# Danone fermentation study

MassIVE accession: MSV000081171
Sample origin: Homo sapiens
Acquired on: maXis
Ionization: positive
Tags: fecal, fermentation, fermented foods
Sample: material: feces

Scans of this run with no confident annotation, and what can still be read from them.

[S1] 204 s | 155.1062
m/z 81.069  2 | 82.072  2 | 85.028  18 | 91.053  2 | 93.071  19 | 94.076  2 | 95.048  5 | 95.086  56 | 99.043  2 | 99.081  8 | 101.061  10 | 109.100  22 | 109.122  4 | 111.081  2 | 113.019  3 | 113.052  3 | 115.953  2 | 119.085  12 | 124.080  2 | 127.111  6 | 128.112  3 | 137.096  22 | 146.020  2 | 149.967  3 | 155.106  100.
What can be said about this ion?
C9H15O2+; most likely C9H14O2 as [M+H]+. No structure assigned. Likely class: Lactones. This scan alone may not settle the call.
Structure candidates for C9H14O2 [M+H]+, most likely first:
- Octahydrocoumarin, trans-(-)-, O=C1CCC2CCCCC2O1, p=30%
- 5-pent-1-enyloxolan-2-one, CCCC=CC1CCC(=O)O1, p=16%
- 5-(3-methylbut-1-enyl)oxolan-2-one, CC(C)C=CC1CCC(=O)O1, p=4%
- 5-(2,2-dimethylcyclopropyl)oxolan-2-one, CC1(C)CC1C1CCC(=O)O1, p=3%
- none of these, p=47%
Assigned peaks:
- 85.028 C4H5O2+ loss of C5H10
- 95.048 C6H7O+ loss of C3H8O
- 95.086 C7H11+ loss of C2H4O2
- 119.085 C9H11+ loss of 2 H2O
- 127.111 C8H15O+ loss of CO
- 137.096 C9H13O+ loss of H2O
- 155.106 precursor

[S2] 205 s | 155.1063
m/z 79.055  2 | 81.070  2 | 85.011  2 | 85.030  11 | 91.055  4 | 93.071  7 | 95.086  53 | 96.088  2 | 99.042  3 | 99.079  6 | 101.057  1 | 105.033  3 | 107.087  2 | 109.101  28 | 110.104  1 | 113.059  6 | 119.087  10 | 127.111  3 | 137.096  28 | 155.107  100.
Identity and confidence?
C9H15O2+; most likely C9H14O2 as [M+H]+. No structure assigned. Likely class: Lactones. This scan alone may not settle the call.
Structure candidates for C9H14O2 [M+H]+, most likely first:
- Octahydrocoumarin, trans-(-)-, O=C1CCC2CCCCC2O1, p=30%
- 5-pent-1-enyloxolan-2-one, CCCC=CC1CCC(=O)O1, p=16%
- 5-(3-methylbut-1-enyl)oxolan-2-one, CC(C)C=CC1CCC(=O)O1, p=4%
- 5-(2,2-dimethylcyclopropyl)oxolan-2-one, CC1(C)CC1C1CCC(=O)O1, p=3%
- none of these, p=47%
Assigned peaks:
- 81.070 C6H9+ loss of C3H6O2
- 91.055 C7H7+ loss of C2H8O2
- 95.086 C7H11+ loss of C2H4O2
- 109.101 C8H13+ loss of CH2O2
- 113.059 C6H9O2+ loss of C3H6
- 127.111 C8H15O+ loss of CO
- 137.096 C9H13O+ loss of H2O
- 155.107 precursor

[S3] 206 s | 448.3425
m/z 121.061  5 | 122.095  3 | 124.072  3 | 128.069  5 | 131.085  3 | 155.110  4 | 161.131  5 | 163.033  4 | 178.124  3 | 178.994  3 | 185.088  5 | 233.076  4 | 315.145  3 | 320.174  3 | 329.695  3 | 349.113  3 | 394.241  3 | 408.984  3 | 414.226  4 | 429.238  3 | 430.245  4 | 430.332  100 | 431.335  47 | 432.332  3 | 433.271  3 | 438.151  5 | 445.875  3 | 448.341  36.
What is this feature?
The ion is C27H46NO4+. Likely class: Steroids and steroid derivatives. This scan alone may not settle the call.
Assigned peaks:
- 430.332 C27H44NO3+ loss of H2O
- 448.341 precursor

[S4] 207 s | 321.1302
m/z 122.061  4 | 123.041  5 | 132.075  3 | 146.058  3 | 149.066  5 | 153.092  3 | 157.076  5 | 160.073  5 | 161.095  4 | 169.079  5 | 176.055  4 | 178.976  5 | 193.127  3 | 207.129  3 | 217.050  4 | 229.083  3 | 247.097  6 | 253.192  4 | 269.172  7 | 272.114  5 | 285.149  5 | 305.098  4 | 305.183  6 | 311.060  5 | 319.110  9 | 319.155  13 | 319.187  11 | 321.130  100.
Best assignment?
Tentative composition C15H22NaO6+. This scan alone may not settle the call.

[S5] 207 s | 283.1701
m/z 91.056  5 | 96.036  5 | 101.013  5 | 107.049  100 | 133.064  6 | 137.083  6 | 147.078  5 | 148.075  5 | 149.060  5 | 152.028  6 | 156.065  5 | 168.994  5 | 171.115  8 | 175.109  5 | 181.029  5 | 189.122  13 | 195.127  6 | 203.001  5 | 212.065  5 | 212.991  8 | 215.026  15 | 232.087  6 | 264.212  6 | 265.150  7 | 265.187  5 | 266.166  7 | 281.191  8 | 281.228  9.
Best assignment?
Tentative composition C19H23O2+. This scan alone may not settle the call.
Assigned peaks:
- 107.049 C7H7O+
- 133.064 C9H9O+
- 149.060 C9H9O2+

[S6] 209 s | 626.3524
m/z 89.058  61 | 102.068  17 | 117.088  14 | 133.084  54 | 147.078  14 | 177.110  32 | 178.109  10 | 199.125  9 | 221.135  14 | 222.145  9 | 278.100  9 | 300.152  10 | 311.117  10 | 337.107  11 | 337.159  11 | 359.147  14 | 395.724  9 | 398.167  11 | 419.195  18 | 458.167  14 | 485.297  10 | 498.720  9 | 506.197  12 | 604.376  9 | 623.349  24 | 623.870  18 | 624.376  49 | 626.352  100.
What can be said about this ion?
Tentative composition C30H53NNaO11+. This ion alone may not settle the call.

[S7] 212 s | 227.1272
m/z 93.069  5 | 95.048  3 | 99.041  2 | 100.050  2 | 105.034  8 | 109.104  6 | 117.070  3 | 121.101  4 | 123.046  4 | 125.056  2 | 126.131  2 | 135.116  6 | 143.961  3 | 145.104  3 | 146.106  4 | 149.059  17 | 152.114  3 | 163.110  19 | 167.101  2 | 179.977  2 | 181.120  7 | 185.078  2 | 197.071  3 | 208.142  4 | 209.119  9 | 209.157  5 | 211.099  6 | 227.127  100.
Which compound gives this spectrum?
Tentative composition C12H19O4+.

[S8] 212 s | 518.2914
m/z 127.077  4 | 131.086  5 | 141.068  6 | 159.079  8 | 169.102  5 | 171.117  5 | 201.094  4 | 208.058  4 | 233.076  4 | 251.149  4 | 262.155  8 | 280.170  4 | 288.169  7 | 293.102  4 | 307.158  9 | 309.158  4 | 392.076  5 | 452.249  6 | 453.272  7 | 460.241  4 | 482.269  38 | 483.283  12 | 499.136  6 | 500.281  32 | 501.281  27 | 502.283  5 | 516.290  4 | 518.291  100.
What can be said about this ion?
Tentative composition C27H45NNaO5S+. This scan alone may not settle the call.
Assigned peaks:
- 131.086 C10H11+
- 171.117 C13H15+
- 201.094 C10H17O2S+
- 208.058 C8H11NNaO4+
- 288.169 C16H25NaO3+•
- 500.281 C27H43NNaO4S+ loss of H2O
- 518.291 precursor

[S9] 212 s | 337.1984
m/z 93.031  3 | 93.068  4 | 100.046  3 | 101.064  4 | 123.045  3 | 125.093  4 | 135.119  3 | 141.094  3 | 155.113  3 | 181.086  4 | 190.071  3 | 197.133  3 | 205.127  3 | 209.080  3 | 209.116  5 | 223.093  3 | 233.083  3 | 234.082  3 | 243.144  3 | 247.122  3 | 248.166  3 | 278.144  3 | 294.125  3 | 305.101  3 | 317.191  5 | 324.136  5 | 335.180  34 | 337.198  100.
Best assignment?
Tentative composition C15H25N6O3+. This scan alone may not settle the call.

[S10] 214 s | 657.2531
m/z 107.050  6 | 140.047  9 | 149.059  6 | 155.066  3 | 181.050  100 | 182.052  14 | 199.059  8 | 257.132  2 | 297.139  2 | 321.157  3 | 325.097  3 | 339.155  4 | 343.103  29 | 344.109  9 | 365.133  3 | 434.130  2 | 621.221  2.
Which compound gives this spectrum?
C34H41O13+; most likely C34H40O13 as [M+H]+. No structure assigned.
Structure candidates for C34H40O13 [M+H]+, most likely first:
- COc1cc(C(=O)OCC2OC(OC(CCc3ccc(O)cc3)CC(=O)CCc3ccc(O)cc3)C(O)C(O)C2O)cc(OC)c1O (in silico), p=12%
- none of these, p=88%
Assigned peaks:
- 149.059 C9H9O2+
- 181.050 C9H9O4+
- 199.059 C9H11O5+
- 343.103 C15H19O9+

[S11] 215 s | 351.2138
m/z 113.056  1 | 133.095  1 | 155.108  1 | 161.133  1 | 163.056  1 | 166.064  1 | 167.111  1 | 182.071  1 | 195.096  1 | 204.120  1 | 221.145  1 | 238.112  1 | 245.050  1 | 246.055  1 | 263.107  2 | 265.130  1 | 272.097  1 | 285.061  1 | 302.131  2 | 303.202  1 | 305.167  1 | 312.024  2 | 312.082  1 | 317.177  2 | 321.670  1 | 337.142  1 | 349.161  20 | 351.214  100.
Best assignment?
Tentative composition C18H32NaO5+. This scan alone may not settle the call.

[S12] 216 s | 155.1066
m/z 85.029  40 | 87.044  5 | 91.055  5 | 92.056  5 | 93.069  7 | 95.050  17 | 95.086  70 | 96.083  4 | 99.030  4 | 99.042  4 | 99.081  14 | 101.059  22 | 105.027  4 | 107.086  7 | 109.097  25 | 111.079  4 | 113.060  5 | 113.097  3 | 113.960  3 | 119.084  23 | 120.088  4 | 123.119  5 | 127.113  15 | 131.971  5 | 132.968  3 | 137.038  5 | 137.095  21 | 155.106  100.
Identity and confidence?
C9H15O2+; most likely C9H14O2 as [M+H]+. No structure assigned.
Structure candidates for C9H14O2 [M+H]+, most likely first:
- 5-pent-1-enyloxolan-2-one, CCCC=CC1CCC(=O)O1, p=14%
- 5-(3-methylbut-1-enyl)oxolan-2-one, CC(C)C=CC1CCC(=O)O1, p=4%
- none of these, p=82%
Assigned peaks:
- 85.029 C4H5O2+ loss of C5H10
- 87.044 C4H7O2+ loss of C5H8
- 91.055 C7H7+ loss of C2H8O2
- 93.069 C7H9+ loss of C2H6O2
- 95.050 C6H7O+ loss of C3H8O
- 95.086 C7H11+ loss of C2H4O2
- 99.081 C6H11O+ loss of C3H4O
- 101.059 C5H9O2+ loss of C4H6
- 107.086 C8H11+ loss of CH4O2
- 113.060 C6H9O2+ loss of C3H6
- 137.095 C9H13O+ loss of H2O
- 155.106 precursor

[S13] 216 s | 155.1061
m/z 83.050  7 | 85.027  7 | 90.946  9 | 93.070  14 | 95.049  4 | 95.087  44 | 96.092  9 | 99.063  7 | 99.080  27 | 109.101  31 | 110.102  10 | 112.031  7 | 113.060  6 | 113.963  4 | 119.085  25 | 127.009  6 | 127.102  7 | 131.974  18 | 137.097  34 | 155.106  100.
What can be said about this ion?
The ion is C9H15O2+. This scan alone may not settle the call.
Structure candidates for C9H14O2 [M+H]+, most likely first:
- Octahydrocoumarin, trans-(-)-, O=C1CCC2CCCCC2O1, p=25%
- 5-(1-methylcyclobutyl)oxolan-2-one, CC1(C2CCC(=O)O2)CCC1, p=8%
- 5-pentylideneoxolan-2-one, CCCCC=C1CCC(=O)O1, p=7%
- none of these, p=60%
Assigned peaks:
- 93.070 C7H9+ loss of C2H6O2
- 95.049 C6H7O+ loss of C3H8O
- 99.080 C6H11O+ loss of C3H4O
- 109.101 C8H13+ loss of CH2O2
- 113.060 C6H9O2+ loss of C3H6
- 119.085 C9H11+ loss of 2 H2O
- 137.097 C9H13O+ loss of H2O
- 155.106 precursor

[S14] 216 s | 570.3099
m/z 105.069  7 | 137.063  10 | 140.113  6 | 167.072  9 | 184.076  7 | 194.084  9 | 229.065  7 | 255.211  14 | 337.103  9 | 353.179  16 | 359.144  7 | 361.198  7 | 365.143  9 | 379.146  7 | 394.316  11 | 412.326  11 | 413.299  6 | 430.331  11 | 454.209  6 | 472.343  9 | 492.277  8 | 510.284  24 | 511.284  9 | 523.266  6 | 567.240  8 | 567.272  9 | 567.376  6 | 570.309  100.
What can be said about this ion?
The ion is C29H48NO8S+. This scan alone may not settle the call.

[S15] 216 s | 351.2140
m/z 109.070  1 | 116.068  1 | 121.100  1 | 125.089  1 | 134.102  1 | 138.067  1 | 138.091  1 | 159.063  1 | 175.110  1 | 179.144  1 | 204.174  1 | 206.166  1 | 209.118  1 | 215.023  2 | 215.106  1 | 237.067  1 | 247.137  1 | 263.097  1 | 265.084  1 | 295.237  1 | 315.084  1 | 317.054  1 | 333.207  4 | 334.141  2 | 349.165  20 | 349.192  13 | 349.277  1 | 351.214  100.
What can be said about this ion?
Tentative composition C18H32NaO5+. This scan alone may not settle the call.

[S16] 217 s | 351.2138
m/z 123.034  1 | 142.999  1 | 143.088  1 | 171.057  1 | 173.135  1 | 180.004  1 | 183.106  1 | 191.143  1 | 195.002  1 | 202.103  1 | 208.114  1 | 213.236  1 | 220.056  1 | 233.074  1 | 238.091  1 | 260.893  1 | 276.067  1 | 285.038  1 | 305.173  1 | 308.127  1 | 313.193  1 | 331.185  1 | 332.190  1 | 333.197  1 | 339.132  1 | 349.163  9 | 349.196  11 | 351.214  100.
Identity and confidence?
Tentative composition C18H32NaO5+. This scan alone may not settle the call.

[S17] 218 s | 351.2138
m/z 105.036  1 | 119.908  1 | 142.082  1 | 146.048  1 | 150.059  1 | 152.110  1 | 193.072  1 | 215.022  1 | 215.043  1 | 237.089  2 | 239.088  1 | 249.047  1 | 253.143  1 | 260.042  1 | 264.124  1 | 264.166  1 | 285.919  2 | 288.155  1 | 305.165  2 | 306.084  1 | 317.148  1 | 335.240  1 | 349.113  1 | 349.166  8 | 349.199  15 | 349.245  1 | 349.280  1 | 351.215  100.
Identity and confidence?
Tentative composition C18H32NaO5+. This scan alone may not settle the call.

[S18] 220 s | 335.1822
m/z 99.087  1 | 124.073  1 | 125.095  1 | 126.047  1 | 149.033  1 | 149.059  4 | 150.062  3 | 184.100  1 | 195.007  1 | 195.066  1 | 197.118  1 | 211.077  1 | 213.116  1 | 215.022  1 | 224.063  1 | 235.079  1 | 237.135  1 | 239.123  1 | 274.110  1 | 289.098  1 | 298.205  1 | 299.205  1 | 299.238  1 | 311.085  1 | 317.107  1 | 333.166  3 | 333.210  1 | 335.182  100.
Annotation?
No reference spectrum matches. Formula: undetermined. Losses from the precursor: HCl to 299.205. Low-mass fragments fit 125.095 C8H13O+.

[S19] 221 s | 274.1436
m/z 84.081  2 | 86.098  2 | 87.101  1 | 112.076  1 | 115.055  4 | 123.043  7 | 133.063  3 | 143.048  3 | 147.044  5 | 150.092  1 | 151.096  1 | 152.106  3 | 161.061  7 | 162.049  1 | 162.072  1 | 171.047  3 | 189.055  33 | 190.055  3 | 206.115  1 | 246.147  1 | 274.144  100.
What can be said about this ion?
The ion is C16H20NO3+. This scan alone may not settle the call.
Assigned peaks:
- 84.081 C5H10N+
- 143.048 C10H7O+
- 147.044 C9H7O2+
- 189.055 C11H9O3+ loss of C5H11N
- 274.144 precursor
